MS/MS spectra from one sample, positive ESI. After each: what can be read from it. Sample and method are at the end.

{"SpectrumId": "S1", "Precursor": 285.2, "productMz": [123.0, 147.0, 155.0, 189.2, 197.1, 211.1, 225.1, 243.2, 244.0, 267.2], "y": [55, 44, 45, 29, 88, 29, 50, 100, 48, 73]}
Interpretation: Ion formula probably C20H29O+. This spectrum alone may not be enough to confirm it. RT = 7.7 min Collision energy 35.

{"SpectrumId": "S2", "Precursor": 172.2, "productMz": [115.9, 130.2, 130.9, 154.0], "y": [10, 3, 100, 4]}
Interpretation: Ion formula probably C10H22NO+. This spectrum alone may not be enough to confirm it. RT = 8.1 min Collision energy 35.

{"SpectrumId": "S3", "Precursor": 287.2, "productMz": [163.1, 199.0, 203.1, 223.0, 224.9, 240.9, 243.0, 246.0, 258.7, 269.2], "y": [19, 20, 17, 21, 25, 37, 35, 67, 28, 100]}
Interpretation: Ion formula probably C16H31O4+. This spectrum alone may not be enough to confirm it. RT = 10.1 min Collision energy 35.

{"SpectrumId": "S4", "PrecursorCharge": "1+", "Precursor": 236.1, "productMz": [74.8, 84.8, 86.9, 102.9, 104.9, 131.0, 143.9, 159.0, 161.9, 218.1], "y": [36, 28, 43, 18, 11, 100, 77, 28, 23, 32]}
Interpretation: Ion formula probably C10H22NO5+. This spectrum alone may not be enough to confirm it. RT = 13.9 min Collision energy 35.

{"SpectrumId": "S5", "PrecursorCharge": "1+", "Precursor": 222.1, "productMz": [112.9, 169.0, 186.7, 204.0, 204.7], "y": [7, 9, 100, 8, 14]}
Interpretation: Ion formula probably C7H12NO7+. This spectrum alone may not be enough to confirm it. RT = 14.8 min Collision energy 35.

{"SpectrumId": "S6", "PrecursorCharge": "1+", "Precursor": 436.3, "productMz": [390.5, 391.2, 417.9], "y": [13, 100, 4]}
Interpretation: Ion formula probably C26H46NO4+. This spectrum alone may not be enough to confirm it. RT = 19.2 min Collision energy 35.

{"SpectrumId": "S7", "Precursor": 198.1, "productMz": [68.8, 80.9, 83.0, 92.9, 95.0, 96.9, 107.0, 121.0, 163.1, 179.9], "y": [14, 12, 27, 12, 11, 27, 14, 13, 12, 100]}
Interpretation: Ion formula probably C6H16NO6+. This spectrum alone may not be enough to confirm it. RT = 19.8 min Collision energy 35.

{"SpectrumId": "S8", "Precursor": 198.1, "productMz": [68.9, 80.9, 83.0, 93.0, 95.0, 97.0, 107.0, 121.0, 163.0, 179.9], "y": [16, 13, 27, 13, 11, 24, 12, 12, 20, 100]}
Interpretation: Ion formula probably C6H16NO6+. This spectrum alone may not be enough to confirm it. RT = 20.3 min Collision energy 35.

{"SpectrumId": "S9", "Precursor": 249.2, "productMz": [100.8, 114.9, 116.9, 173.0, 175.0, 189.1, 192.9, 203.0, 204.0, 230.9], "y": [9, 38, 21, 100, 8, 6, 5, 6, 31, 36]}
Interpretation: Ion formula probably C13H29O4+. This spectrum alone may not be enough to confirm it. RT = 25.6 min Collision energy 35.

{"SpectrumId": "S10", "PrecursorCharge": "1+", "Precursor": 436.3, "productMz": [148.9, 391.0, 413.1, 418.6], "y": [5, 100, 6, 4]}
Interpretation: Ion formula probably C26H46NO4+. This spectrum alone may not be enough to confirm it. RT = 25.6 min Collision energy 35.

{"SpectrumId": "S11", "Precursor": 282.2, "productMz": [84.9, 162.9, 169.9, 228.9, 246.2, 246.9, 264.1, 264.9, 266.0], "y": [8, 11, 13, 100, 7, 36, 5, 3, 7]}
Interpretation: Ion formula probably C11H24NO7+. This spectrum alone may not be enough to confirm it. RT = 26.2 min Collision energy 35.

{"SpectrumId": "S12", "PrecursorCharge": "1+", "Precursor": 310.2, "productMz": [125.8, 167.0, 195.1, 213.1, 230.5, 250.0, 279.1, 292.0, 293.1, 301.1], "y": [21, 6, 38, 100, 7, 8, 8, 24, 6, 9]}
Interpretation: Ion formula probably C13H28NO7+. This spectrum alone may not be enough to confirm it. RT = 26.4 min Collision energy 35.

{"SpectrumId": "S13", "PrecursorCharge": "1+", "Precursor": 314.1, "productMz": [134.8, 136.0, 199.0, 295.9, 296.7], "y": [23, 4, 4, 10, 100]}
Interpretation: Ion formula probably C11H24NO9+. This spectrum alone may not be enough to confirm it. RT = 26.5 min Collision energy 35.

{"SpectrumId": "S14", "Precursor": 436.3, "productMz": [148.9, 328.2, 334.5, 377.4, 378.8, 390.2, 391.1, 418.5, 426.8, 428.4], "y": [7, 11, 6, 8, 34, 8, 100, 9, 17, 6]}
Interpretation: Ion formula probably C26H46NO4+. This spectrum alone may not be enough to confirm it. RT = 26.8 min Collision energy 35.

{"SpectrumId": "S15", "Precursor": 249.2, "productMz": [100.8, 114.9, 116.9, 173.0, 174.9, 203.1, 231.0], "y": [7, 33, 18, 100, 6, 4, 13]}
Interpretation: Ion formula probably C13H29O4+. This spectrum alone may not be enough to confirm it. RT = 26.9 min Collision energy 35.

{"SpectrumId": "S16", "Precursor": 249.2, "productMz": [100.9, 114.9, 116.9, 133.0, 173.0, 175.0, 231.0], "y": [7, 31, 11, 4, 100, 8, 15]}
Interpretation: Ion formula probably C13H29O4+. This spectrum alone may not be enough to confirm it. RT = 27.3 min Collision energy 35.

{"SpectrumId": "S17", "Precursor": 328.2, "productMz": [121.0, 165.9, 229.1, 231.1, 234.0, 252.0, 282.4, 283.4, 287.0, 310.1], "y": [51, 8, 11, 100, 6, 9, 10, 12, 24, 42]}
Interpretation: Ion formula probably C13H30NO8+. This spectrum alone may not be enough to confirm it. RT = 27.5 min Collision energy 35.

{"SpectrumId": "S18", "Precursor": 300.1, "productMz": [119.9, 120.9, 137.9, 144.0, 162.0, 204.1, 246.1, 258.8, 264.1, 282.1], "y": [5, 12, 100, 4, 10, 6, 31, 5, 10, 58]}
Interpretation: Ion formula probably C13H18NO7+. This spectrum alone may not be enough to confirm it. RT = 27.6 min Collision energy 35.

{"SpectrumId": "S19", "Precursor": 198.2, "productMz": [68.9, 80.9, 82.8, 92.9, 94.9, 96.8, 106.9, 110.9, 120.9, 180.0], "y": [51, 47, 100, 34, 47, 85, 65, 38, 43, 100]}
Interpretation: Ion formula probably C12H24NO+. This spectrum alone may not be enough to confirm it. RT = 28.0 min Collision energy 35.

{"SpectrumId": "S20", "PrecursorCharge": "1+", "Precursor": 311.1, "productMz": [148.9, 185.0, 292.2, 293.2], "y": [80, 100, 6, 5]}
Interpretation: Ion formula probably C12H16NaO8+. This spectrum alone may not be enough to confirm it. RT = 28.9 min Collision energy 35.

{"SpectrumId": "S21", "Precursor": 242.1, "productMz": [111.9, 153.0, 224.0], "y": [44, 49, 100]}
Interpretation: Ion formula probably C9H17NNaO5+. This spectrum alone may not be enough to confirm it. RT = 30.5 min Collision energy 35.

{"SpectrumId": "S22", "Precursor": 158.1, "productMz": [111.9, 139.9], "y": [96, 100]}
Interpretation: Ion formula probably C7H12NO3+. This spectrum alone may not be enough to confirm it. RT = 31.3 min Collision energy 35.

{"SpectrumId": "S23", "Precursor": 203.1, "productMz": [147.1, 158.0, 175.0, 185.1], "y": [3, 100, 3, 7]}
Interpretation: Ion formula probably C9H19N2O3+. This spectrum alone may not be enough to confirm it. RT = 31.6 min Collision energy 35.

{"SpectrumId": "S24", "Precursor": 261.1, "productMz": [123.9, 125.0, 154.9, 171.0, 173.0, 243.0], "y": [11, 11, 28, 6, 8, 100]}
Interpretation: Ion formula probably C11H21N2O5+. This spectrum alone may not be enough to confirm it. RT = 31.6 min Collision energy 35.

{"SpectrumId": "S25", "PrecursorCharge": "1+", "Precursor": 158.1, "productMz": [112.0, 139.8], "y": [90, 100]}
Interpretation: Ion formula probably C7H12NO3+. This spectrum alone may not be enough to confirm it. RT = 31.7 min Collision energy 35.

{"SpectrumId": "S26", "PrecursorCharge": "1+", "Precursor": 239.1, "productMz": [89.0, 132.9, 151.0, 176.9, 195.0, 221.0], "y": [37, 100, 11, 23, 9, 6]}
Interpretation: Ion formula probably C10H23O6+. This spectrum alone may not be enough to confirm it. RT = 32.5 min Collision energy 35.

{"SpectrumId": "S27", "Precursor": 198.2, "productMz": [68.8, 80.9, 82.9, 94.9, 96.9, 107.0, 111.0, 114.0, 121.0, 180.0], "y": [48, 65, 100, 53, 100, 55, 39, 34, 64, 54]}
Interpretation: Ion formula probably C12H24NO+. This spectrum alone may not be enough to confirm it. RT = 33.6 min Collision energy 35.

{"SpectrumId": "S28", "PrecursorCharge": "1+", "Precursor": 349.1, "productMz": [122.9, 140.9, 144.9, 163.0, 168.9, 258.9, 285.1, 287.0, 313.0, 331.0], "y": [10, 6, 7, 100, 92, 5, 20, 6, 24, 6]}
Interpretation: Ion formula probably C10H14N4O8P+. This spectrum alone may not be enough to confirm it. RT = 34.6 min Collision energy 35.

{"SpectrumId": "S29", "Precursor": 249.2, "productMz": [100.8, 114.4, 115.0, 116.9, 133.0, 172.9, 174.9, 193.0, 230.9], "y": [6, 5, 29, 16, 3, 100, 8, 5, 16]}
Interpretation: Ion formula probably C13H29O4+. This spectrum alone may not be enough to confirm it. RT = 35.5 min Collision energy 35.

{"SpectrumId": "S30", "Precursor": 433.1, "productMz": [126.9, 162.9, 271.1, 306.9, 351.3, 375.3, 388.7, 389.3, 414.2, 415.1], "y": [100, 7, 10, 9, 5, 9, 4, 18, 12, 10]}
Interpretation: Ion formula probably C18H25O12+. This spectrum alone may not be enough to confirm it. RT = 35.7 min Collision energy 35.

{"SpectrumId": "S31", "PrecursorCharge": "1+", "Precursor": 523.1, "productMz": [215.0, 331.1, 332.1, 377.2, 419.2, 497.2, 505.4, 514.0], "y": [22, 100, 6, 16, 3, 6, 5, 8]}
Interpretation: Ion formula probably C22H28NaO13+. This spectrum alone may not be enough to confirm it. RT = 36.8 min Collision energy 35.

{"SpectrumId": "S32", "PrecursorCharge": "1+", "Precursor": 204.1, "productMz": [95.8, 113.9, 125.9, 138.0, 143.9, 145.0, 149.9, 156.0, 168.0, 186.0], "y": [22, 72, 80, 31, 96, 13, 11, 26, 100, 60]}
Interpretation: Ion formula probably C8H14NO5+. This spectrum alone may not be enough to confirm it. RT = 37.0 min Collision energy 35.

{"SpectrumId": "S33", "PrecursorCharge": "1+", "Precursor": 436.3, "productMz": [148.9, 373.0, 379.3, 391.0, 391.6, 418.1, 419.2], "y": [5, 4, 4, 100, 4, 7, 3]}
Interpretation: Ion formula probably C26H46NO4+. This spectrum alone may not be enough to confirm it. RT = 37.1 min Collision energy 35.

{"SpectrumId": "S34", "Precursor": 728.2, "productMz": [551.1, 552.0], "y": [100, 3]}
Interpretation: Likely multiply charged ion. Another ion of the same compound would help confirm this. RT = 37.5 min Collision energy 35.

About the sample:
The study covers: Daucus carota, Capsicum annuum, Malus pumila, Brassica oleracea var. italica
MS platform: LTQ-FT (Thermo Fisher Scientific)
This injection: isolate: KDRI2022_SE62_KP003; organism: Daucus carota; tissue: root
Project: LC-MS analysis of 15 vegetables and fruits
